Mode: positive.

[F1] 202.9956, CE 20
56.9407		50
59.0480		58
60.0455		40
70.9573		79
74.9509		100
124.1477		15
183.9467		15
Likely inorganic or metal-containing ion. (p = 0.80). Elutes at 1372 s.

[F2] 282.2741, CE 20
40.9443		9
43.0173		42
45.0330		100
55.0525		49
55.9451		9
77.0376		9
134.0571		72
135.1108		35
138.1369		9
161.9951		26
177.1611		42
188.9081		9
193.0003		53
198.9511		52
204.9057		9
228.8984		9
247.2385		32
The ion is C18H36NO+. This scan alone may not settle the call. Much of the strong signal is not assigned to this ion. Elutes at 1372 s.

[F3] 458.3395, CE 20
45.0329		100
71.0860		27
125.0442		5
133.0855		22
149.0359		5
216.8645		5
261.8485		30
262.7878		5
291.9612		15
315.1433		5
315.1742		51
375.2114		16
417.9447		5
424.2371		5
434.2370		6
By mass alone: 71.0860 C5H11+, 45.0329 C2H5O+. Elutes at 1372 s.

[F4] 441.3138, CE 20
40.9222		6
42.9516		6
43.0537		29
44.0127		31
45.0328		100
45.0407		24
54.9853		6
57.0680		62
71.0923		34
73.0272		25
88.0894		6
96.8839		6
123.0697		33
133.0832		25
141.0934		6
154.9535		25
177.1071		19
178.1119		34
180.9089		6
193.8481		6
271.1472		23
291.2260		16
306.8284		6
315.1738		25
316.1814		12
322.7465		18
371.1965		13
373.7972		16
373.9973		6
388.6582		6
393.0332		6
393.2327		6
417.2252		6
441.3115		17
By mass alone: 73.0272 C3H5O2+, 57.0680 C4H9+, 45.0328 C2H5O+, 43.0537 C3H7+. Elutes at 1373 s.

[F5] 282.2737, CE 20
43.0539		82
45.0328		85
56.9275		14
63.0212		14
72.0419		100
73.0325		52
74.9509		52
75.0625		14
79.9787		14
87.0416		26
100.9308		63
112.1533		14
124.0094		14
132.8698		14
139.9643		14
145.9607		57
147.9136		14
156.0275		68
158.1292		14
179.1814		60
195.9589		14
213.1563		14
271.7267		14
The ion is C18H36NO+. This scan alone may not settle the call. Much of the strong signal is not assigned to this ion. Elutes at 1373 s.

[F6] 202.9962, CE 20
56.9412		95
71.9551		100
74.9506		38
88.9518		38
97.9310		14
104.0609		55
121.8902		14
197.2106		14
Likely inorganic or metal-containing ion. (p = 0.65). Elutes at 1373 s.

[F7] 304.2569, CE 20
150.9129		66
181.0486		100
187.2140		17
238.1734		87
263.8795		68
Tentative composition C18H35NNaO+. Another ion of the same compound would help confirm this. Much of the strong signal is not assigned to this ion. Elutes at 1373 s.

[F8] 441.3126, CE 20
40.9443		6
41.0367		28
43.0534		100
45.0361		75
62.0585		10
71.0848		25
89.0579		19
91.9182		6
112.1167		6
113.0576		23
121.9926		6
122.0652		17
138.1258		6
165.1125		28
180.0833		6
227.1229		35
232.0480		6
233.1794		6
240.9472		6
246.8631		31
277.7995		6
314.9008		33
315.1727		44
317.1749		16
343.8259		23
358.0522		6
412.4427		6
By mass alone: 89.0579 C4H9O2+, 71.0848 C5H11+, 62.0585 C2H8NO+, 43.0534 C3H7+, 41.0367 C3H5+. Often a marker: 89.0579 (polyethylene glycol unit); isomers are possible. Elutes at 1373 s.

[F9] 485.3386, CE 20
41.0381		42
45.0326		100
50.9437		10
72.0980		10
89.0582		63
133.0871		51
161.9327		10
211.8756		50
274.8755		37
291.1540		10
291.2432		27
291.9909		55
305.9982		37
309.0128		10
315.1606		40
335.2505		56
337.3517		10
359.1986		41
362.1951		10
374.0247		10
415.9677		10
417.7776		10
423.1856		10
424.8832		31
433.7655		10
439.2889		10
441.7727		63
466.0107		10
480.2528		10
By mass alone: 89.0582 C4H9O2+, 45.0326 C2H5O+, 41.0381 C3H5+. Often a marker: 89.0582 (polyethylene glycol unit); isomers are possible. Elutes at 1373 s.

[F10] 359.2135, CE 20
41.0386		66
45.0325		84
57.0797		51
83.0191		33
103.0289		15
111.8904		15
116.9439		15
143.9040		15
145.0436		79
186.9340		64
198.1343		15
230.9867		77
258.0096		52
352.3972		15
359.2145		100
By mass alone: 45.0325 C2H5O+, 41.0386 C3H5+. Elutes at 1374 s.

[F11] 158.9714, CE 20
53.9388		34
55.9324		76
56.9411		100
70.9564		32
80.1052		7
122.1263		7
Likely iron adduct ion: FeC4H7O3+. (p = 0.92). Elutes at 1374 s.

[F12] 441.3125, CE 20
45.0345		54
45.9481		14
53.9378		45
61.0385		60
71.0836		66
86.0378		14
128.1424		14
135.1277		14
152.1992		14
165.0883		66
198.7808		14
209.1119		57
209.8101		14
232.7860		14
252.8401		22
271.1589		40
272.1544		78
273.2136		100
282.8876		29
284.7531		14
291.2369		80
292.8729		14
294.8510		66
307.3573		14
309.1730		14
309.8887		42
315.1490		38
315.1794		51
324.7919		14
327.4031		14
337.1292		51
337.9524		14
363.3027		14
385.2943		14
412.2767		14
By mass alone: 128.1424 C8H18N+, 71.0836 C5H11+, 45.0345 C2H5O+. Elutes at 1374 s.

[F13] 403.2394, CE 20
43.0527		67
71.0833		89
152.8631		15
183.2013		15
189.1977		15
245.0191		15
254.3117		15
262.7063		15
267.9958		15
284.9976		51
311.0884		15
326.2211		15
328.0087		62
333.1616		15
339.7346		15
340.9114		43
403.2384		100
By mass alone: 71.0833 C5H11+, 43.0527 C3H7+. Elutes at 1374 s.

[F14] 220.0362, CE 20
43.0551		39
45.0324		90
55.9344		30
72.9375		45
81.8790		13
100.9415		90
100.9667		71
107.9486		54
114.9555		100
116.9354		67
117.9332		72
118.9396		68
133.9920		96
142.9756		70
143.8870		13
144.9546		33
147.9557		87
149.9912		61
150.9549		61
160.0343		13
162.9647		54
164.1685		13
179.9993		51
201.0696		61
Likely inorganic or metal-containing ion. (p = 0.65). Elutes at 1374 s.

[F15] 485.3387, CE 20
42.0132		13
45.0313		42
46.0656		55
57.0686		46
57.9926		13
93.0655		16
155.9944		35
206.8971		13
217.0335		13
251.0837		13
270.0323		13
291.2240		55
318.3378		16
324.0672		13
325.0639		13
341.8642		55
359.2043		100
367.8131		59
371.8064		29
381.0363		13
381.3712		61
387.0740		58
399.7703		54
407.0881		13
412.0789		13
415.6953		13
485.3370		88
By mass alone: 57.0686 C4H9+, 46.0656 C2H8N+. Elutes at 1374 s.

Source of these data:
Sample origin: Homo sapiens
Instrument: Bruker TIMS tof MS
Study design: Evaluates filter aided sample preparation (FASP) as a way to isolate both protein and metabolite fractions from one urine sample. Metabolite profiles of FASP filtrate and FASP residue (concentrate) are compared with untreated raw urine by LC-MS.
Sample metadata: material: urine; extract: untreated raw urine; sample source: Urine; chromatography: Reversed phase; Bruker Intensity Solo 1.8 C18-2 (2.1 × 100 mm 1.8 μm 90 Å)
Project: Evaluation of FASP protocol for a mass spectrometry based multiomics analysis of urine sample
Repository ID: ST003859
